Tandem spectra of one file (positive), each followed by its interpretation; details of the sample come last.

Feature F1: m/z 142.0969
84.080;1000 [C5H10N+ (loss of CH2N2O)],
72.080;63 [C4H10N+ (loss of C2H2N2O)],
56.049;54 [C3H6N+ (loss of C3H6N2O)],
55.054;25
Assignment: Ion C6H12N3O+, likely [M+H]+ of C6H11N3O; structure open. Confidence 0.87. The spectrum may be mixed. RT = 231 s CE 35.
Possible structures for C6H11N3O [M+H]+ (probability): 2-amino-4-propan-2-yl-1,4-dihydroimidazol-5-one, CC(C)C1N=C(N)NC1=O: 0.04; 2-amino-4-propyl-1,4-dihydroimidazol-5-one, CCCC1N=C(N)NC1=O: 0.03; 4-amino-5-ethyl-5-methyl-1H-imidazol-2-one, CCC1(C)NC(=O)N=C1N: 0.03; 2-amino-4-ethyl-4-methyl-1H-imidazol-5-one, CCC1(C)N=C(N)NC1=O: 0.03; something else: 0.87

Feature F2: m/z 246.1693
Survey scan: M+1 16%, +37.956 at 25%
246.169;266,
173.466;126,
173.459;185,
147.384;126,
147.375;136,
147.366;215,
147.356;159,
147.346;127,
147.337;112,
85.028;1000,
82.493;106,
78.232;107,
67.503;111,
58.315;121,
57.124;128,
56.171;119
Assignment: The ion is C12H24NO4+. A better scan would help confirm this. Much of the strong signal is not assigned to this ion. RT = 229 s CE 35.

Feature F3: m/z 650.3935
453.513;253,
165.855;244,
133.085;555 [C6H13O3+],
122.868;245,
115.903;249,
89.059;1000 [C4H9O2+],
87.044;266 [C4H7O2+],
83.058;279
Assignment: Best ion formula, uncertain: C28H60NO15+. Confidence 0.63. RT = 227 s CE 35.

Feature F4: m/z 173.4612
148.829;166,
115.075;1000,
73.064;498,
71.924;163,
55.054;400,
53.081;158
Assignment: Formula: undetermined. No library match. RT = 227 s CE 35.

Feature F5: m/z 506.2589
430.450;105,
429.210;115 [C22H29N4O5+ (loss of C2H7NO2)],
357.936;97,
312.152;106,
298.931;96,
293.181;138,
282.144;117 [C13H20N3O4+],
271.091;97 [C11H15N2O6+],
223.225;98,
223.107;224 [C11H15N2O3+],
219.066;94 [C13H7N4+],
195.112;160 [C10H15N2O2+],
136.075;1000 [C8H10NO+],
133.085;219,
116.076;106,
89.059;860,
87.044;128 [C4H7O2+],
77.991;123,
71.091;96,
71.085;151 [C5H11+]
Assignment: Best ion formula, uncertain: C24H36N5O7+. Confidence 0.54. The spectrum may be mixed. RT = 233 s CE 35.

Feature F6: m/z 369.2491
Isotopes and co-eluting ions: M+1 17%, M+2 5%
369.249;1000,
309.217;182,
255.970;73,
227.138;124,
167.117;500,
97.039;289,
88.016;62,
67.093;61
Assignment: Candidate ion formulas, none certain: C18H33N4O4+ (81% of fragment height). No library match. RT = 231 s CE 35.

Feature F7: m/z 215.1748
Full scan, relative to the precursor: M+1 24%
215.174;1000 [C11H23N2O2+ (precursor)],
169.169;274 [C10H21N2+ (loss of CH2O2)],
148.868;115,
128.143;466 [C8H18N+ (loss of C3H5NO2)],
74.096;160 [C4H12N+ (loss of C7H11NO2)],
72.080;221 [C4H10N+ (loss of C7H13NO2)]
Assignment: Ion C11H23N2O2+, likely [M+H]+ of C11H22N2O2; structure open. Confidence 0.82. RT = 231 s CE 35.

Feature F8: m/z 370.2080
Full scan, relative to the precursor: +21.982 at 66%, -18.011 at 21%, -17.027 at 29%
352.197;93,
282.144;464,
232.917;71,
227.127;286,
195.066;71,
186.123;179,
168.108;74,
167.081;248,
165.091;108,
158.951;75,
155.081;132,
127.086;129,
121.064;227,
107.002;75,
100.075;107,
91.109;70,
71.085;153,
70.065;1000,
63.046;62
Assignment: Formula: undetermined. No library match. RT = 232 s CE 35.

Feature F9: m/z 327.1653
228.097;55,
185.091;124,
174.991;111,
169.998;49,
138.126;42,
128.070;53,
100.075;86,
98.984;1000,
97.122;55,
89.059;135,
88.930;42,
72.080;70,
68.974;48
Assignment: Best ion formula, uncertain: C14H23N4O5+. Another ion of the same compound would help confirm this. Much of the strong signal is not assigned to this ion. The spectrum may be mixed. RT = 236 s CE 35.

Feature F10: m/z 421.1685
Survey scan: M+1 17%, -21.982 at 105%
421.168;1000 [C17H26N4NaO7+ (precursor)],
391.828;18,
330.112;17,
280.125;34 [C11H19N3NaO4+ (loss of C6H7NO3)],
223.116;16,
223.104;56 [C9H16N2NaO3+ (loss of C8H10N2O4)],
93.989;17 [C2HNNaO2+]
Assignment: Best ion formula, uncertain: C17H26N4NaO7+. Another ion of the same compound would help confirm this. Confidence 0.70. RT = 234 s CE 35.

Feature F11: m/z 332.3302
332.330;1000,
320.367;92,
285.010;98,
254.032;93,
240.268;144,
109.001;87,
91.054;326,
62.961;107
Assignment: Tentatively Benzyl-dimethyl-tetradecylammonium, CCCCCCCCCCCCCC[N+](C)(C)Cc1ccccc1 or a related isomer (C23H42N, [M]+). RT = 229 s CE 35.

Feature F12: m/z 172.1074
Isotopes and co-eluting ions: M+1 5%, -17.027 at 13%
142.060;135 [C5H8N3O2+ (loss of C2H6)],
126.882;22,
115.038;365,
100.039;70 [C4H6NO2+ (loss of C3H8N2)],
87.044;167 [C4H7O2+ (loss of C3H7N3)],
60.055;1000,
55.017;156 [C3H3O+ (loss of C4H11N3O)],
51.918;21
Assignment: Ion C7H14N3O2+, likely [M+H]+ of C7H13N3O2; structure open. Confidence 0.75. RT = 236 s CE 35.

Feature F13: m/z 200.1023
183.076;75 [C8H11N2O3+ (loss of NH3)],
155.081;150 [C7H11N2O2+ (loss of CH3NO)],
131.891;42,
126.054;272 [C6H8NO2+ (loss of C2H6N2O)],
98.060;1000 [C5H8NO+ (loss of C3H6N2O2)],
70.065;650 [C4H8N+ (loss of C4H6N2O3)],
57.070;83 [C4H9+ (loss of C4H5N3O3)]
Assignment: Tentatively N-(2-amino-2-oxoethyl)-1-formylpyrrolidine-2-carboxamide, NC(=O)CNC(=O)C1CCCN1C=O or a related isomer (C8H13N3O3, [M+H]+). Confidence 0.59. The spectrum may be mixed. RT = 237 s CE 35.
Possible structures for C8H13N3O3 [M+H]+ (probability): N-(2-amino-2-oxoethyl)-1-formylpyrrolidine-2-carboxamide, NC(=O)CNC(=O)C1CCCN1C=O: 0.59; 2-(3-formyl-2,2-dimethyl-5-oxoimidazolidin-1-yl)acetamide, CC1(C)N(C=O)CC(=O)N1CC(N)=O: 0.07; 2-[[2-(2-oxopyrrolidin-1-yl)acetyl]amino]acetamide, NC(=O)CNC(=O)CN1CCCC1=O: 0.06; something else: 0.28

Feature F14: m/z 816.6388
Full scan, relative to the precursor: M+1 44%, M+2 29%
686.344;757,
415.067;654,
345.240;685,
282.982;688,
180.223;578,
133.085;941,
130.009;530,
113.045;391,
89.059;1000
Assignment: Best ion formula, uncertain: C42H90NO13+. A better scan would help confirm this. RT = 232 s CE 35.

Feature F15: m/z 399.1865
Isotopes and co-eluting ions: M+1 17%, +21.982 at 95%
381.176;197 [C17H25N4O6+ (loss of H2O)],
341.762;41,
296.123;112 [C13H18N3O5+ (loss of C4H9NO2)],
268.128;46 [C12H18N3O4+ (loss of C5H9NO3)],
267.751;49,
258.777;46,
247.731;42,
201.122;579 [C9H17N2O3+ (loss of C8H10N2O4)],
181.059;189 [C8H9N2O3+],
157.111;48,
142.049;129 [C6H8NO3+],
114.054;114 [C5H8NO2+],
79.990;39,
70.065;1000 [C4H8N+]
Assignment: Ion C17H27N4O7+, likely [M+H]+ of C17H26N4O7; structure open. A better scan would help confirm this. Confidence 0.77. RT = 235 s CE 35.

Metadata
Organism or sample type: Homo sapiens
Instrument: Obitrap ID-X Tribrid
Study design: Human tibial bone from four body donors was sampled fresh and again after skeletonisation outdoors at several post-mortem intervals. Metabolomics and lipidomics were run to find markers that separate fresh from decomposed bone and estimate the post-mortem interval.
Sample: time: 2-10 days (fresh, pre-placement); clinical group: deceased body donor; decomposition stage: Fresh; method: HILIC, positive ESI, metabolomics; material: tibial bone
Title: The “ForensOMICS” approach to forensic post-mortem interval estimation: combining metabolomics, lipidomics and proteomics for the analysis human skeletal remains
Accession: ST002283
